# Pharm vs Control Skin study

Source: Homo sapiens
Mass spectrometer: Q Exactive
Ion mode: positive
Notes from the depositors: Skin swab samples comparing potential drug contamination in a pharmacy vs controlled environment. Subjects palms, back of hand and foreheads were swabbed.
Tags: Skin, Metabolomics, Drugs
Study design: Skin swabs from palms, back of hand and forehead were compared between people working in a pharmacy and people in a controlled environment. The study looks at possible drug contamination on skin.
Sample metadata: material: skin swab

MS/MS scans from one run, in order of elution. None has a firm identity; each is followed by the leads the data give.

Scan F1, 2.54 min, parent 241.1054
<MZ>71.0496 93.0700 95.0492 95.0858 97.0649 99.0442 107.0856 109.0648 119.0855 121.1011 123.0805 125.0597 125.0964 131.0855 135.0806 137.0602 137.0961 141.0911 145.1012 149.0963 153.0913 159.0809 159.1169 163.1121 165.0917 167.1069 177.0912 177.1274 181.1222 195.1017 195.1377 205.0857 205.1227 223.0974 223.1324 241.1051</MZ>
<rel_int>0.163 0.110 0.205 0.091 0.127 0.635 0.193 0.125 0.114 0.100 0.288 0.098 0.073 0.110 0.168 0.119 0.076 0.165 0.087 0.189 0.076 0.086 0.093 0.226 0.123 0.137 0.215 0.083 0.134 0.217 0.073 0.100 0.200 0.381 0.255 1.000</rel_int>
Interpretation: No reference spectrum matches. Formula: undetermined. Fragments with one fitting formula: 167.1069 C10H15O2+, 153.0913 C9H13O2+, 149.0963 C10H13O+, 141.0911 C8H13O2+, 137.0961 C9H13O+, 135.0806 C9H11O+, 131.0855 C10H11+, 125.0964 C8H13O+, 125.0597 C7H9O2+, 123.0805 C8H11O+, 121.1011 C9H13+, 119.0855 C9H11+, 109.0648 C7H9O+, 107.0856 C8H11+, 99.0442 C5H7O2+, 97.0649 C6H9O+, 95.0858 C7H11+, 95.0492 C6H7O+, 93.0700 C7H9+, 71.0496 C4H7O+.

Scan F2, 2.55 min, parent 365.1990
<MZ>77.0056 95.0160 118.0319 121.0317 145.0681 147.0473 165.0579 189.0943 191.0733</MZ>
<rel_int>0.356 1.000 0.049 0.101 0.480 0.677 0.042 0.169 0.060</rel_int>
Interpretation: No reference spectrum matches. Formula candidates: C17H33O6S+ 0.11.

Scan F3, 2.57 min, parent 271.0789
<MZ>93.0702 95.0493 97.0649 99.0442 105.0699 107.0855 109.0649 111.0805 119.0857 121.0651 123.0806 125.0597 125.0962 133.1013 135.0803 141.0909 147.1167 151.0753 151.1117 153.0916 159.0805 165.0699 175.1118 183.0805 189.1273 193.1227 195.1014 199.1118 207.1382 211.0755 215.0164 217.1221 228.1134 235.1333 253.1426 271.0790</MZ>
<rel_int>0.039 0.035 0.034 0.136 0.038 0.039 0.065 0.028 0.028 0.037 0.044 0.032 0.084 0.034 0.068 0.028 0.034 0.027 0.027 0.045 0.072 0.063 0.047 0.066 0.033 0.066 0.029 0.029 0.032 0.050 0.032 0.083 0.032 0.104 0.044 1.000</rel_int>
<ion>"C7H9+" "C6H7O+" "C6H9O+" "C5H7O2+" "C8H9+" "C8H11+" "C7H9O+" "C7H11O+" "C9H11+" "C8H9O+" "C8H11O+" "C7H9O2+" "C8H13O+" "" "C9H11O+" "C8H13O2+" "" "C9H11O2+" "" "C9H13O2+" "" "" "" "" "" "" "" "" "" "" "C6H8NaO7+" "" "" "" "" "precursor"</ion>
Interpretation: [M+Na]+ of C10H16O7; best candidate, uncertain: 2-(2-butoxy-2-oxoethyl)-2-hydroxybutanedioic acid, CCCCOC(=O)CC(O)(CC(=O)O)C(=O)O. Likely class: Carboxylic acids and derivatives. This ion alone may not settle the call. Confidence 0.55.
